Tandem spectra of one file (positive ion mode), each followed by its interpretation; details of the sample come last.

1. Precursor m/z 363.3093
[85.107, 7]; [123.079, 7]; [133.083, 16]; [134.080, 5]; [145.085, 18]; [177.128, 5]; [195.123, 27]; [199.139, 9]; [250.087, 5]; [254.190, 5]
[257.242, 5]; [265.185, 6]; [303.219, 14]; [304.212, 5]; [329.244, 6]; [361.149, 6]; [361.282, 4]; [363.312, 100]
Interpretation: [M+H]+ of C20H42O5; a weak lead is 3,6,9,12-Tetraoxatetracosan-1-ol, CCCCCCCCCCCCOCCOCCOCCOCCO or something close to it. Retention time: 6.7 min.

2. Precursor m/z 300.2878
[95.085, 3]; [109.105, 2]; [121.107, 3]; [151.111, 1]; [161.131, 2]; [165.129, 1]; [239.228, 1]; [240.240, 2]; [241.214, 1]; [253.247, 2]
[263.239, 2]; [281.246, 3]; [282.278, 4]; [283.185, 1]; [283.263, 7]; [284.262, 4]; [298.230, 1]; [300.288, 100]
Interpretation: [M+H]+ of C18H37NO2; a weak lead is Palmitoylethanolamide, CCCCCCCCCCCCCCCC(=O)NCCO or something close to it. Retention time: 6.7 min.

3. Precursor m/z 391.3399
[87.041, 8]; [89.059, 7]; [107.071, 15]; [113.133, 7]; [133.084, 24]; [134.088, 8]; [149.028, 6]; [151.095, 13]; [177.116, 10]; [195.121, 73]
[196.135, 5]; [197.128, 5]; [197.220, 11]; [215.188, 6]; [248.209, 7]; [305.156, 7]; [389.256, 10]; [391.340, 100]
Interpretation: Likely formula C22H46O5 ([M+H]+, ion C22H47O5+). Retention time: 6.8 min.
Chance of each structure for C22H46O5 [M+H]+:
  2-[2-[2-(2-tetradecoxyethoxy)ethoxy]ethoxy]ethanol, CCCCCCCCCCCCCCOCCOCCOCCOCCO, p=0.31
  2-[2-[2-(2-tetradecan-6-yloxyethoxy)ethoxy]ethoxy]ethanol, CCCCCCCCC(CCCCC)OCCOCCOCCOCCO, p=0.10
  2-[2-[2-(2-tetradecan-7-yloxyethoxy)ethoxy]ethoxy]ethanol, CCCCCCCC(CCCCCC)OCCOCCOCCOCCO, p=0.07
  1-[2-[2-[2-(2-hexoxyethoxy)ethoxy]ethoxy]ethoxy]octane, CCCCCCCCOCCOCCOCCOCCOCCCCCC, p=0.05
  2-[2-[2-(2-tetradecan-4-yloxyethoxy)ethoxy]ethoxy]ethanol, CCCCCCCCCCC(CCC)OCCOCCOCCOCCO, p=0.04
  something else, p=0.43
Fragment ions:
  m/z 107.071 C4H11O3+
  m/z 113.133 C8H17+
  m/z 151.095 C6H15O4+
  m/z 195.121 C8H19O5+
  m/z 391.340 C22H47O5+ precursor

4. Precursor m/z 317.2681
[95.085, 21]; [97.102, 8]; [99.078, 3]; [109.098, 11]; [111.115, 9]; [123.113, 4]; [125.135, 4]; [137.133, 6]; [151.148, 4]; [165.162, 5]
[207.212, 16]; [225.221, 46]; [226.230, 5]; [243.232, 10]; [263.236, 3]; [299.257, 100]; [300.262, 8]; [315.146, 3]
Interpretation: Likely the lipid MG 15:0 (C18H36O4, [M+H]+). Retention time: 6.8 min.
Fragment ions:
  m/z 95.085 C7H11+
  m/z 97.102 C7H13+
  m/z 137.133 C10H17+
  m/z 165.162 C12H21+
  m/z 207.212 C15H27+
  m/z 225.221 C15H29O+ loss of C3H8O3
  m/z 243.232 C15H31O2+ loss of C3H6O2
  m/z 299.257 C18H35O3+ loss of H2O

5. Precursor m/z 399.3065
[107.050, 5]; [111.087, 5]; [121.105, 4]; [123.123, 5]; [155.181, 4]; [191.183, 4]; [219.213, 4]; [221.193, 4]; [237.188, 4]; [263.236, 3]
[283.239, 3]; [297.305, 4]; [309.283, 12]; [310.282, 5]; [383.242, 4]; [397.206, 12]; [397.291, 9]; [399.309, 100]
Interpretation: Best ion formula, uncertain: C21H44NaO5+. This ion alone may not settle the call. Retention time: 6.8 min.

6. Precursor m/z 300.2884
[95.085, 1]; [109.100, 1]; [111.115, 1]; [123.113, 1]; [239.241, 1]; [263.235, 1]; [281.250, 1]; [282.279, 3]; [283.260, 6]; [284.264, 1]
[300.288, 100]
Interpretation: [M+H]+ of C18H37NO2; probably Palmitoylethanolamide, CCCCCCCCCCCCCCCC(=O)NCCO or a near isomer. Retention time: 6.8 min.
Chance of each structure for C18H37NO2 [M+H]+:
  Palmitoylethanolamide, CCCCCCCCCCCCCCCC(=O)NCCO, p=0.72
  2-aminoethyl hexadecanoate, CCCCCCCCCCCCCCCC(=O)OCCN, p=0.04
  something else, p=0.24
Fragment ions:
  m/z 95.085 C7H11+
  m/z 109.100 C8H13+
  m/z 282.279 C18H36NO+ loss of H2O
  m/z 283.260 C18H35O2+ loss of NH3
  m/z 300.288 C18H38NO2+ precursor

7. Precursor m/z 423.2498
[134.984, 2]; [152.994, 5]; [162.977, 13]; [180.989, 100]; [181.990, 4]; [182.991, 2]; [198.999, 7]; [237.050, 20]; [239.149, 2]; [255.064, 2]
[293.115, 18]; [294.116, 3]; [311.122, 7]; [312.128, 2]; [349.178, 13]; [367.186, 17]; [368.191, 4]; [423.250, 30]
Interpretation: Likely dibutyl 2-dibutoxyphosphorylbutanedioate, CCCCOC(=O)CC(C(=O)OCCCC)P(=O)(OCCCC)OCCCC (C20H39O7P, [M+H]+). Retention time: 6.8 min.
Chance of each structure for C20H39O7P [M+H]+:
  dibutyl 2-dibutoxyphosphorylbutanedioate, CCCCOC(=O)CC(C(=O)OCCCC)P(=O)(OCCCC)OCCCC, p=0.76
  something else, p=0.24
Fragment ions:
  m/z 152.994 C3H6O5P+
  m/z 180.989 C4H6O6P+
  m/z 198.999 C4H8O7P+
  m/z 237.050 C8H14O6P+
  m/z 293.115 C12H22O6P+
  m/z 349.178 C16H30O6P+ loss of C4H10O
  m/z 367.186 C16H32O7P+ loss of C4H8
  m/z 423.250 C20H40O7P+ precursor

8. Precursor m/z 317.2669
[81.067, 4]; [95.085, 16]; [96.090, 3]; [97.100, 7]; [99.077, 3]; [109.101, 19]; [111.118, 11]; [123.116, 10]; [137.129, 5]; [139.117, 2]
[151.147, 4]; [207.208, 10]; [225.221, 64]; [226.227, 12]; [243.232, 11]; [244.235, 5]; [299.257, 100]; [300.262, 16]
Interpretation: Likely the lipid MG 15:0 (C18H36O4, [M+H]+). Retention time: 6.8 min.
Fragment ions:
  m/z 95.085 C7H11+
  m/z 109.101 C8H13+
  m/z 123.116 C9H15+
  m/z 225.221 C15H29O+ loss of C3H8O3
  m/z 243.232 C15H31O2+ loss of C3H6O2
  m/z 299.257 C18H35O3+ loss of H2O

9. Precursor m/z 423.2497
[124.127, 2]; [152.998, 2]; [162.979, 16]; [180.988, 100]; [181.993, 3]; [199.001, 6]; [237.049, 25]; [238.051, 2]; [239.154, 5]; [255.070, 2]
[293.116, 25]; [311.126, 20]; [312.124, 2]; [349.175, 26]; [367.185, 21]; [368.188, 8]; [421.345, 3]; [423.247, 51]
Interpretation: Likely dibutyl 2-dibutoxyphosphorylbutanedioate, CCCCOC(=O)CC(C(=O)OCCCC)P(=O)(OCCCC)OCCCC (C20H39O7P, [M+H]+). Retention time: 6.8 min.
Chance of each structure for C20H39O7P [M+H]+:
  dibutyl 2-dibutoxyphosphorylbutanedioate, CCCCOC(=O)CC(C(=O)OCCCC)P(=O)(OCCCC)OCCCC, p=0.75
  something else, p=0.25
Fragment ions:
  m/z 162.979 C4H4O5P+
  m/z 180.988 C4H6O6P+
  m/z 293.116 C12H22O6P+
  m/z 311.126 C12H24O7P+
  m/z 349.175 C16H30O6P+ loss of C4H10O
  m/z 367.185 C16H32O7P+ loss of C4H8
  m/z 423.247 C20H40O7P+ precursor

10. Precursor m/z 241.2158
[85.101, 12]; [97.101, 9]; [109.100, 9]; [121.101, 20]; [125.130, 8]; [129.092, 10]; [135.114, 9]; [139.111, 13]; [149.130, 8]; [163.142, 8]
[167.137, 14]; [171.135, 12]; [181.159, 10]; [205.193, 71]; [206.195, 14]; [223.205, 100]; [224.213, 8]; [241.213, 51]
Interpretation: Precursor loses H2O to 223.205. Tentative formulas, best first: C15H29O2+, score 0.94. Top candidate: [M+H]+ of C15H28O2. Under C15H29O2+: fragment formulas: 223.205 C15H27O+, 205.193 C15H25+, 181.159 C12H21O+, 139.111 C9H15O+, 129.092 C7H13O2+, 121.101 C9H13+, 109.100 C8H13+, 97.101 C7H13+, 85.101 C6H13+. Retention time: 6.8 min.

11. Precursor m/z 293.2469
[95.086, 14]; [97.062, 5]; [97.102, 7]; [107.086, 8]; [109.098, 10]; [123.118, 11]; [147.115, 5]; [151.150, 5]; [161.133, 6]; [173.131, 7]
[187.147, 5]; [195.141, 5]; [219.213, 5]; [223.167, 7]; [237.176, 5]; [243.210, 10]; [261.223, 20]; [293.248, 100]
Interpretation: Composition C19H33O2+; not identified further. Retention time: 6.8 min.

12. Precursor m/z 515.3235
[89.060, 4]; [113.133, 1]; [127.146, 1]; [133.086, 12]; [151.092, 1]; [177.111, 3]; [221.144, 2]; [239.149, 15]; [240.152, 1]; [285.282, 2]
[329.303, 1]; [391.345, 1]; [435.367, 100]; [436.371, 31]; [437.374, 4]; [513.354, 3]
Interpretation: [M+H]+ of C24H50O9S; a weak lead is CCCCCCCCCCCCCCOCCOCCOCCOCCOCCOS(=O)(=O)O or something close to it. Retention time: 6.8 min.
Chance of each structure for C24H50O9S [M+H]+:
  CCCCCCCCCCCCCCOCCOCCOCCOCCOCCOS(=O)(=O)O, p=0.62
  something else, p=0.38
Fragment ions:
  m/z 133.086 C6H13O3+
  m/z 239.149 C10H23O6+
  m/z 435.367 C24H51O6+ loss of SO3

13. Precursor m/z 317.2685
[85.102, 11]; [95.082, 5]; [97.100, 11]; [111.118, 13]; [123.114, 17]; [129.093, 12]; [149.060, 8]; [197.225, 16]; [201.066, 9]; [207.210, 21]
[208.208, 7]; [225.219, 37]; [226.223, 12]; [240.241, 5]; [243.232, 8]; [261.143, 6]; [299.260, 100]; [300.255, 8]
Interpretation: Likely the lipid MG 15:0 (C18H36O4, [M+H]+). Retention time: 6.8 min.
Fragment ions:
  m/z 85.102 C6H13+
  m/z 97.100 C7H13+
  m/z 197.225 C14H29+
  m/z 207.210 C15H27+
  m/z 225.219 C15H29O+ loss of C3H8O3
  m/z 243.232 C15H31O2+ loss of C3H6O2
  m/z 299.260 C18H35O3+ loss of H2O

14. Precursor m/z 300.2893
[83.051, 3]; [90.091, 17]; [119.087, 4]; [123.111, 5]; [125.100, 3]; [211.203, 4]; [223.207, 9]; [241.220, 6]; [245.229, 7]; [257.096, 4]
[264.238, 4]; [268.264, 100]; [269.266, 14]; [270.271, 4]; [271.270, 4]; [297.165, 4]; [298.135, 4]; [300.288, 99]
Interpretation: Likely formula C18H37NO2 ([M+H]+, ion C18H38NO2+). This scan alone may not settle the call. Retention time: 6.8 min.
Fragment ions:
  m/z 90.091 C4H12NO+
  m/z 119.087 C9H11+
  m/z 268.264 C17H34NO+ loss of CH4O
  m/z 300.288 C18H38NO2+ precursor

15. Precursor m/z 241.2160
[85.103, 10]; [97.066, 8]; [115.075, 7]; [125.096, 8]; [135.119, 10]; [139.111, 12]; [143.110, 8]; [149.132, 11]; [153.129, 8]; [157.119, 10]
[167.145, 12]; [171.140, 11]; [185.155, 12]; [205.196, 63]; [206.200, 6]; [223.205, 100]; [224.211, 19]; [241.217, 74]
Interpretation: Likely formula C15H28O2 ([M+H]+, ion C15H29O2+). This scan alone may not settle the call. Retention time: 6.8 min.
Fragment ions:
  m/z 115.075 C6H11O2+
  m/z 125.096 C8H13O+
  m/z 139.111 C9H15O+
  m/z 185.155 C11H21O2+ loss of C4H8
  m/z 205.196 C15H25+ loss of 2 H2O
  m/z 223.205 C15H27O+ loss of H2O
  m/z 241.217 C15H29O2+ precursor

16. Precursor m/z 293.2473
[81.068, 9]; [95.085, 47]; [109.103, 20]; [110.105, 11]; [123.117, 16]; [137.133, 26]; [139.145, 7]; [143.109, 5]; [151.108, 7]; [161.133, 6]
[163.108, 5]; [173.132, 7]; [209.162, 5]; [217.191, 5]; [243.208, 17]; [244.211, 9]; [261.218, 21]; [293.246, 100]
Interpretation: Composition C19H33O2+; not identified further. Retention time: 6.8 min.

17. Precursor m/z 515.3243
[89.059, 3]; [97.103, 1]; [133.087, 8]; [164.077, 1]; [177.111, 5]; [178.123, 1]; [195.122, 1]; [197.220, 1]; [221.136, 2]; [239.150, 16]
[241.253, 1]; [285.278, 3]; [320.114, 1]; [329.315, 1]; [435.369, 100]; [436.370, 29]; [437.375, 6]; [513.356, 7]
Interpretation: [M+H]+ of C24H50O9S; a weak lead is CCCCCCCCCCCCCCOCCOCCOCCOCCOCCOS(=O)(=O)O or something close to it. Retention time: 6.8 min.
Chance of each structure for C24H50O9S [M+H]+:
  CCCCCCCCCCCCCCOCCOCCOCCOCCOCCOS(=O)(=O)O, p=0.62
  something else, p=0.38
Fragment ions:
  m/z 133.087 C6H13O3+
  m/z 177.111 C8H17O4+
  m/z 239.150 C10H23O6+
  m/z 435.369 C24H51O6+ loss of SO3

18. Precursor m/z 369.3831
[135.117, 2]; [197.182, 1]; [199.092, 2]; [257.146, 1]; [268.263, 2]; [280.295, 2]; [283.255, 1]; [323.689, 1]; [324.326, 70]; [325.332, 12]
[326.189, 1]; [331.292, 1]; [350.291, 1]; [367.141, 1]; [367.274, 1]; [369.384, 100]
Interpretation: [M+H]+ of C23H48N2O; probably Stearamidopropyl dimethylamine, CCCCCCCCCCCCCCCCCC(=O)NCCCN(C)C or a near isomer. Retention time: 6.8 min.
Chance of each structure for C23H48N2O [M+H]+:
  Stearamidopropyl dimethylamine, CCCCCCCCCCCCCCCCCC(=O)NCCCN(C)C, p=0.80
  something else, p=0.20
Fragment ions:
  m/z 324.326 C21H42NO+ loss of C2H7N
  m/z 369.384 C23H49N2O+ precursor

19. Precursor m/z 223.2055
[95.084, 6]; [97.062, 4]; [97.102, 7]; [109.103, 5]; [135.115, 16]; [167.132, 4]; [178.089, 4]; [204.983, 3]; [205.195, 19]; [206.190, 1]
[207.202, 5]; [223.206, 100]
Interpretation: Likely formula C15H26O ([M+H]+, ion C15H27O+). This scan alone may not settle the call. Retention time: 6.9 min.
Chance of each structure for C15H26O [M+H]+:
  Guaiol(-), CC1CCC(C(C)(C)O)CC2=C1CCC2C, p=0.19
  Bisabolol, CC(C)=CCCC(C)(O)C1CC=C(C)CC1, p=0.08
  Patchoulol, CC1CCC2(O)C(C)(C)C3CCC2(C)C1C3, p=0.05
  something else, p=0.68
Fragment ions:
  m/z 97.102 C7H13+
  m/z 135.115 C10H15+ loss of C5H12O
  m/z 205.195 C15H25+ loss of H2O
  m/z 223.206 C15H27O+ precursor

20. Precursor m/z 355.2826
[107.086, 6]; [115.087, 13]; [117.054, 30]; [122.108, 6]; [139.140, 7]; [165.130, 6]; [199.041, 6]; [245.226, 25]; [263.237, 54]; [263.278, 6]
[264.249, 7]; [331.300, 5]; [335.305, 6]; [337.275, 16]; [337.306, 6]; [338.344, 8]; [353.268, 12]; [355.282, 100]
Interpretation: Likely the lipid MG 18:2 (C21H38O4, [M+H]+). Retention time: 6.9 min.
Fragment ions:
  m/z 107.086 C8H11+
  m/z 117.054 C5H9O3+
  m/z 245.226 C18H29+
  m/z 263.237 C18H31O+ loss of C3H8O3
  m/z 337.275 C21H37O3+ loss of H2O
  m/z 355.282 C21H39O4+ precursor

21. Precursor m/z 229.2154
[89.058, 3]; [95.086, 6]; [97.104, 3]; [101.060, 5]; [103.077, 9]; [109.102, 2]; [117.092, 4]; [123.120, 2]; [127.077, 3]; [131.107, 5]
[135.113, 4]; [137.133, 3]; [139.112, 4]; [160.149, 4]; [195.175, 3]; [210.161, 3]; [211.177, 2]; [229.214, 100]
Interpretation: Composition C14H29O2+; not identified further. Retention time: 6.9 min.

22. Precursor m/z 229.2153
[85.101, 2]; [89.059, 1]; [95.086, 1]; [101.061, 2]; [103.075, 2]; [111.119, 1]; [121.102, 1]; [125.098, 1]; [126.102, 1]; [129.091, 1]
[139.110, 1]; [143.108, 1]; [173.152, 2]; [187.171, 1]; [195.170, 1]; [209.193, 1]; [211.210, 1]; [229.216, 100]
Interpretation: Likely formula C14H28O2 ([M+H]+, ion C14H29O2+). Retention time: 6.9 min.
Chance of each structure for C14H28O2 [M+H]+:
  Dodecyl acetate, CCCCCCCCCCCCOC(C)=O, p=0.32
  Ethyl dodecanoate, CCCCCCCCCCCC(=O)OCC, p=0.12
  2-methyloctyl 2,2-dimethylpropanoate, CCCCCCC(C)COC(=O)C(C)(C)C, p=0.05
  something else, p=0.51
Fragment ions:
  m/z 85.101 C6H13+
  m/z 95.086 C7H11+
  m/z 101.061 C5H9O2+
  m/z 103.075 C5H11O2+
  m/z 121.102 C9H13+
  m/z 129.091 C7H13O2+
  m/z 143.108 C8H15O2+ loss of C6H14
  m/z 173.152 C10H21O2+ loss of C4H8
  m/z 229.216 C14H29O2+ precursor

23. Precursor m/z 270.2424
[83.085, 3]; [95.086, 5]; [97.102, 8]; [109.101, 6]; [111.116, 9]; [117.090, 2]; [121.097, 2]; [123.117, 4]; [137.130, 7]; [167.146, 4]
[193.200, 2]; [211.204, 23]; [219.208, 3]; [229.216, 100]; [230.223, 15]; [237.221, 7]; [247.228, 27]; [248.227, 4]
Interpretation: Best ion formula, uncertain: C16H32NO2+. Retention time: 6.9 min.
Fragment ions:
  m/z 95.086 C7H11+
  m/z 97.102 C7H13+
  m/z 109.101 C8H13+
  m/z 111.116 C8H15+
  m/z 211.204 C14H27O+ loss of C2H5NO
  m/z 229.216 C14H29O2+ loss of C2H3N

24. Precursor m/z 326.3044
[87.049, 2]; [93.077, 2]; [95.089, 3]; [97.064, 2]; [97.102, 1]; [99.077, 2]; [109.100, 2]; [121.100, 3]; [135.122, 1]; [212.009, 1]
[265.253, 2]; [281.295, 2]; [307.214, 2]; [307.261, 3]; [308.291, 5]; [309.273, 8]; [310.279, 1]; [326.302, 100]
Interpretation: Likely formula C20H39NO2 ([M+H]+, ion C20H40NO2+). Retention time: 7.0 min.

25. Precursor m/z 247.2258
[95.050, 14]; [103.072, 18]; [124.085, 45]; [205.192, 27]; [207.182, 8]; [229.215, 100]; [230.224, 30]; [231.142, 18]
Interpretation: Best ion formula, uncertain: C14H31O3+. This scan alone may not settle the call. Retention time: 7.0 min.
Fragment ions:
  m/z 229.215 C14H29O2+ loss of H2O

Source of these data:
Organism: Homo sapiens
MS platform: maXis
Study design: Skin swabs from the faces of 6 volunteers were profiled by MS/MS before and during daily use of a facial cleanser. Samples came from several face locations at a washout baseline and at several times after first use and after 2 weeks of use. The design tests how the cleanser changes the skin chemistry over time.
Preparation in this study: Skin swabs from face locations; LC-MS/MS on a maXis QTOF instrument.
Run details: material: facial skin swab; time: day 1, 24 hours after first use; treatment: Colgate facial cleanser
Dataset: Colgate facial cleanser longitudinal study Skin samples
Keywords: Facial cleanser, skin, temporal
